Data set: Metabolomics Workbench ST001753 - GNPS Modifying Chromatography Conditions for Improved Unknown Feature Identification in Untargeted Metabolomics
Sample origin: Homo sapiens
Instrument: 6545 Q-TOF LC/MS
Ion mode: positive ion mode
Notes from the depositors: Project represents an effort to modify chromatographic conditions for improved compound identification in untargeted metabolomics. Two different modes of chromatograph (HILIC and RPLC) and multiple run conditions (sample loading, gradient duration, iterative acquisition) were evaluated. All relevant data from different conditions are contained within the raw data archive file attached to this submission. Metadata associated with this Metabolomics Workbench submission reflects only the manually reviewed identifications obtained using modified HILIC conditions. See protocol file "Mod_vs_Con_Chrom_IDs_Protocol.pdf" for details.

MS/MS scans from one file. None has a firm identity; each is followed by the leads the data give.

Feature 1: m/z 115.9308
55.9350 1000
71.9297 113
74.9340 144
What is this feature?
Likely inorganic or metal-containing ion. (p = 0.80)

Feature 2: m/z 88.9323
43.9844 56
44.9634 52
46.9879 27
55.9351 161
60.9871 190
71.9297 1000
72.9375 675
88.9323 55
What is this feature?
Likely inorganic or metal-containing ion. (p = 0.80)

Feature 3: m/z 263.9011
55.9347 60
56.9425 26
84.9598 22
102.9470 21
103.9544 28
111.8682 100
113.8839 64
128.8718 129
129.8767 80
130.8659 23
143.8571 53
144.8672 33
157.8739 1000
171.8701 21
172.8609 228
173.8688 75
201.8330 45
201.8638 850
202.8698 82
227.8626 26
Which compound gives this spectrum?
Likely inorganic or metal-containing ion. (p = 0.80)

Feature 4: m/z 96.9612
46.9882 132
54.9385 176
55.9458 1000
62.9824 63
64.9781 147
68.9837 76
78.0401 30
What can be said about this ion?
Likely inorganic or metal-containing ion. (p = 0.80)

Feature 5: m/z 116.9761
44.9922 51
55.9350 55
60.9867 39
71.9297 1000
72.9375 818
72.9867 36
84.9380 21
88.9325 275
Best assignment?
Likely inorganic or metal-containing ion. (p = 0.80)

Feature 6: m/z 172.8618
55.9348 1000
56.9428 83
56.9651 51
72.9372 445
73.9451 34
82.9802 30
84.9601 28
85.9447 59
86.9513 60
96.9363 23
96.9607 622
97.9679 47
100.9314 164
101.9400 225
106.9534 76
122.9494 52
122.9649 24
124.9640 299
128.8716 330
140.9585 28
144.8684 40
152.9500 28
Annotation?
Likely inorganic or metal-containing ion. (p = 0.80)

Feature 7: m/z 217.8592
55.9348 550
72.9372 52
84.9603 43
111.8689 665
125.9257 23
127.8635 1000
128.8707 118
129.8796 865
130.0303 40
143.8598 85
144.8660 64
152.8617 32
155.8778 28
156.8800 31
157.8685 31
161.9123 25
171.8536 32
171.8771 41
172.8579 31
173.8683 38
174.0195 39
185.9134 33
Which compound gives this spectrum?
Likely inorganic or metal-containing ion. (p = 0.80)

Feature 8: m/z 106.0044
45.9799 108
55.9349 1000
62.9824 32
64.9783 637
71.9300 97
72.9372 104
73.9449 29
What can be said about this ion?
Likely inorganic or metal-containing ion. (p = 0.80)

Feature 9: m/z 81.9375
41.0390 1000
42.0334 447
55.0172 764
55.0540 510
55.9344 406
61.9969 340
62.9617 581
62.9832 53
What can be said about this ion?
Formula: undetermined. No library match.

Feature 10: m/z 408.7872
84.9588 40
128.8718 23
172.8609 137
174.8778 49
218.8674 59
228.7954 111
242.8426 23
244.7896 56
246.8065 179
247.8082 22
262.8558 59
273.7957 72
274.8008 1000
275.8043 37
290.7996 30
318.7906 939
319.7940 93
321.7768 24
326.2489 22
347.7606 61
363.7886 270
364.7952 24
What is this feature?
Likely inorganic or metal-containing ion. (p = 0.80)

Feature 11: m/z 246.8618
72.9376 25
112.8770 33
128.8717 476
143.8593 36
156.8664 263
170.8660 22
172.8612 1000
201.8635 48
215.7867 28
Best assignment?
Likely inorganic or metal-containing ion. (p = 0.80)

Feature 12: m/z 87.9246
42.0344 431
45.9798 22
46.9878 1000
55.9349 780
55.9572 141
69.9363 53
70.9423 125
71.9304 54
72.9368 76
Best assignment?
Likely inorganic or metal-containing ion. (p = 0.80)

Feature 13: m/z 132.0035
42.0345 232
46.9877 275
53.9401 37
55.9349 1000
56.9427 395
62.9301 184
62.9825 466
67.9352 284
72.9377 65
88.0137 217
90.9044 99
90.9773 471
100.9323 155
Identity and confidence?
Likely inorganic or metal-containing ion. (p = 0.80)

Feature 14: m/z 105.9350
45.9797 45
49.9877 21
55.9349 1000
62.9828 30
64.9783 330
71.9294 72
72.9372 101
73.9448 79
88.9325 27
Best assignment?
Likely inorganic or metal-containing ion. (p = 0.80)

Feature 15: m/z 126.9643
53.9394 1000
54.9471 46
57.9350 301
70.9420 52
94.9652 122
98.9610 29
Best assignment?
Likely inorganic or metal-containing ion. (p = 0.80)
